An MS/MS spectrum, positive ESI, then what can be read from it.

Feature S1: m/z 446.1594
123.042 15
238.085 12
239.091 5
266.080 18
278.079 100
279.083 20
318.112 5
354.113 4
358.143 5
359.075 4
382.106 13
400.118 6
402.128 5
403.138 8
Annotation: Ion formula probably C26H24NO6+. RT 6.4 min.
Peaks: 402.128: C24H20NO5+ (C2H4O lost) | 400.118: C24H18NO5+ (C2H6O lost) | 382.106: C24H16NO4+ (C2H8O2 lost) | 358.143: C23H20NO3+ (C3H4O3 lost) | 354.113: C23H16NO3+ (C3H8O3 lost) | 318.112: C20H16NO3+ (C6H8O3 lost) | 278.079: C17H12NO3+ (C9H12O3 lost) | 266.080: C16H12NO3+ (C10H12O3 lost) | 238.085: C15H12NO2+
Ranked candidates for C26H23NO6 [M+H]+: COc1ccc(C=C(C(=O)c2cc(OC)c(OC)c(OC)c2)c2nc3ccccc3o2)cc1 8% | COc1ccc(C(=O)C(=Cc2cc(OC)c(OC)cc2OC)c2nc3ccccc3o2)cc1 7% | none of these 85%

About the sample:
Source given for the study: food metagenome
Acquired on: maXis
This injection: extract: ethanol; material: food and beverage; method: C18 RP-UHPLC, Bruker maXis Impact Q-TOF, positive mode LC-MS/MS
Dataset: Global Foodomics dataset 3500
